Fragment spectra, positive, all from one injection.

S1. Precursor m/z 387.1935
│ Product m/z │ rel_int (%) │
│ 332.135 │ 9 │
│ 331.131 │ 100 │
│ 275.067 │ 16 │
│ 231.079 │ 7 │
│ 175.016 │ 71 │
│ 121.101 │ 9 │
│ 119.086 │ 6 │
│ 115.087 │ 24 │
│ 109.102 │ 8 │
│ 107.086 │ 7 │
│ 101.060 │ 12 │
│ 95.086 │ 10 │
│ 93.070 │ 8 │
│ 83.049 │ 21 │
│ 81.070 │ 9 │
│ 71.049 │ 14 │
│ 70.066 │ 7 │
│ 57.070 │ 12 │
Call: Tentative composition C21H27N2O5+. This scan alone may not settle the call. Confidence 0.72. RT 3.8 min.
Peak assignments: 331.131 C17H19N2O5+ (C4H8 lost); 275.067 C13H11N2O5+ (C8H16 lost); 121.101 C9H13+; 119.086 C9H11+; 115.087 C5H11N2O+; 109.102 C8H13+; 107.086 C8H11+; 101.060 C5H9O2+; 95.086 C7H11+; 93.070 C7H9+; 83.049 C5H7O+; 81.070 C6H9+; 71.049 C4H7O+; 70.066 C4H8N+; 57.070 C4H9+

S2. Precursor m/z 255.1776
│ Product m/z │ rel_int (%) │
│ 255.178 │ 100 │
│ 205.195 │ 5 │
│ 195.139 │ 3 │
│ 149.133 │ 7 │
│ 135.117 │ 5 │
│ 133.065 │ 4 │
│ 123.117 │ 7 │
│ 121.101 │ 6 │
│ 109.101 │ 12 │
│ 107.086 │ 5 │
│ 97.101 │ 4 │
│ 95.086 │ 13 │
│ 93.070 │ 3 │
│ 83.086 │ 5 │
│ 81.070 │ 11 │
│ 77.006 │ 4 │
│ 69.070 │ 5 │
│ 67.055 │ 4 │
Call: Tentative composition C15H27OS+. This scan alone may not settle the call. Confidence 0.75. RT 3.8 min.
Peak assignments: 255.178 precursor; 205.195 C15H25+ (H2OS lost); 149.133 C11H17+ (C4H10OS lost); 135.117 C10H15+ (C5H12OS lost); 123.117 C9H15+ (C6H12OS lost); 121.101 C9H13+ (C6H14OS lost); 109.101 C8H13+ (C7H14OS lost); 107.086 C8H11+ (C7H16OS lost); 97.101 C7H13+ (C8H14OS lost); 95.086 C7H11+ (C8H16OS lost); 93.070 C7H9+ (C8H18OS lost); 83.086 C6H11+ (C9H16OS lost); 81.070 C6H9+ (C9H18OS lost); 77.006 C2H5OS+ (C13H22 lost); 69.070 C5H9+ (C10H18OS lost); 67.055 C5H7+ (C10H20OS lost)

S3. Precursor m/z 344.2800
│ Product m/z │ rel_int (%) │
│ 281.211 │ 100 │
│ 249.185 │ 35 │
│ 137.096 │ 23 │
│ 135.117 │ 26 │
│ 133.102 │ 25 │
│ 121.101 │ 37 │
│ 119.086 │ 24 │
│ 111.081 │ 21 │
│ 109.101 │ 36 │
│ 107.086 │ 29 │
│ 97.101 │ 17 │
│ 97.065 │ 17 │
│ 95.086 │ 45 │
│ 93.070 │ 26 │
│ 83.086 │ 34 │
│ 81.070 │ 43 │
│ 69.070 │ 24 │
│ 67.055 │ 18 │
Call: C19H38NO4+; most likely C19H34O4 as [M+NH4]+. No structure assigned. Confidence 0.87. RT 3.8 min.
Peak assignments: 281.211 C17H29O3+ (C2H9NO lost); 249.185 C16H25O2+ (C3H13NO2 lost); 137.096 C9H13O+; 135.117 C10H15+; 133.102 C10H13+; 121.101 C9H13+; 119.086 C9H11+; 111.081 C7H11O+; 109.101 C8H13+; 107.086 C8H11+; 97.101 C7H13+; 97.065 C6H9O+; 95.086 C7H11+; 93.070 C7H9+; 83.086 C6H11+; 81.070 C6H9+; 69.070 C5H9+; 67.055 C5H7+

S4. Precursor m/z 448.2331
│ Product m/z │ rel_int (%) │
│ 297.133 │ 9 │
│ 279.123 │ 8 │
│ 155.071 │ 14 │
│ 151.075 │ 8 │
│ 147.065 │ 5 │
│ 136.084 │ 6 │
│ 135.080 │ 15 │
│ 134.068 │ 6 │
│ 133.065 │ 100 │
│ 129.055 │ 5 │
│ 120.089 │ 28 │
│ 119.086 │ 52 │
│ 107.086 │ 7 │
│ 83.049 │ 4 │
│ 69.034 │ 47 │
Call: C24H34NO7+; most likely C24H30O7 as [M+NH4]+. No structure assigned. This scan alone may not settle the call. Confidence 0.72. RT 3.8 min.
Peak assignments: 297.133 C15H21O6+ (C9H13NO lost); 279.123 C15H19O5+ (C9H15NO2 lost); 155.071 C8H11O3+; 151.075 C9H11O2+; 147.065 C6H11O4+; 135.080 C9H11O+; 133.065 C9H9O+; 129.055 C6H9O3+; 119.086 C9H11+; 107.086 C8H11+; 83.049 C5H7O+; 69.034 C4H5O+

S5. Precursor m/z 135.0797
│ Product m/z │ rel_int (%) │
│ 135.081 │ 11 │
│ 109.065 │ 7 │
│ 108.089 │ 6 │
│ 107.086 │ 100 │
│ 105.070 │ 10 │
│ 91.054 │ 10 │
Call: C9H11O+; most likely C9H10O as [M+H]+. No structure assigned. Class: Benzene and substituted derivatives. Confidence 0.88. RT 3.8 min.
Structure candidates for C9H10O [M+H]+, most likely first: 3,4-Dimethylbenzaldehyde, Cc1ccc(C=O)cc1C: 15%; 2,4-Dimethylbenzaldehyde, Cc1ccc(C=O)c(C)c1: 7%; 3,5-Dimethylbenzaldehyde, Cc1cc(C)cc(C=O)c1: 4%; something else: 74%
Peak assignments: 135.081 precursor; 109.065 C7H9O+ (C2H2 lost); 107.086 C8H11+ (CO lost); 105.070 C8H9+ (CH2O lost); 91.054 C7H7+ (C2H4O lost)

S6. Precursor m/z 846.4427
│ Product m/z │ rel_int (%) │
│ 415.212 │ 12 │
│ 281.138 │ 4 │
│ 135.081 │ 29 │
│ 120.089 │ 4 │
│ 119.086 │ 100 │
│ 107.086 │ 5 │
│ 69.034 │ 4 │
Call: Tentative composition C48H64NO12+. This ion alone may not settle the call. Confidence 0.69. RT 3.9 min.
Peak assignments: 415.212 C24H31O6+; 281.138 C15H21O5+; 135.081 C9H11O+; 119.086 C9H11+; 107.086 C8H11+; 69.034 C4H5O+

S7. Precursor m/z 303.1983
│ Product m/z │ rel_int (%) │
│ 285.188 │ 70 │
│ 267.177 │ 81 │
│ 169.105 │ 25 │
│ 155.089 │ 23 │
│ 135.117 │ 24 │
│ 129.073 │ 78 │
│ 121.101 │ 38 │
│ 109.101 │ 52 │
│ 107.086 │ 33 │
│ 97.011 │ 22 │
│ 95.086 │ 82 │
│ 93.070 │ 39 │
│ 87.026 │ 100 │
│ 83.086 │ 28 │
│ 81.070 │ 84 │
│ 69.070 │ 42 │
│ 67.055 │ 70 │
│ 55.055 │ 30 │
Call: Tentative composition C19H27O3+. Confidence 0.72. RT 3.9 min.
Peak assignments: 135.117 C10H15+ (C9H12O3 lost); 121.101 C9H13+ (C10H14O3 lost); 109.101 C8H13+ (C11H14O3 lost); 107.086 C8H11+ (C11H16O3 lost); 95.086 C7H11+; 93.070 C7H9+; 83.086 C6H11+; 81.070 C6H9+; 69.070 C5H9+; 67.055 C5H7+; 55.055 C4H7+

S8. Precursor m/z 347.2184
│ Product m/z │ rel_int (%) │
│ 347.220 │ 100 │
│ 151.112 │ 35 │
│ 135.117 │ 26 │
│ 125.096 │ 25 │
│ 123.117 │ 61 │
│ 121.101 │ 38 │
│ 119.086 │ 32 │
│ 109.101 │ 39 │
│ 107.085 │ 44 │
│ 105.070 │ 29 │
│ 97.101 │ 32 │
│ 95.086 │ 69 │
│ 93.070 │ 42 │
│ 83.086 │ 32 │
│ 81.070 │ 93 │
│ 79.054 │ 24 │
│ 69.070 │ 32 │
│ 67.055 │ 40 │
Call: C19H32NaO4+; most likely C19H32O4 as [M+Na]+. No structure assigned. Confidence 0.79. RT 3.9 min.
Peak assignments: 347.220 precursor; 151.112 C10H15O+ (C9H17NaO3 lost); 135.117 C10H15+; 125.096 C8H13O+; 123.117 C9H15+; 121.101 C9H13+; 119.086 C9H11+; 109.101 C8H13+; 107.085 C8H11+; 105.070 C8H9+; 97.101 C7H13+; 95.086 C7H11+; 93.070 C7H9+; 83.086 C6H11+; 81.070 C6H9+; 79.054 C6H7+; 69.070 C5H9+; 67.055 C5H7+

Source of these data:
Source given for the study: environmental samples
Acquired on: Q Exactive
Preparation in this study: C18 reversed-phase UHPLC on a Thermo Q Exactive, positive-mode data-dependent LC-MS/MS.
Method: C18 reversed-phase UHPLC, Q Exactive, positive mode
Data set: EMP 500 Metabolomics
Keywords: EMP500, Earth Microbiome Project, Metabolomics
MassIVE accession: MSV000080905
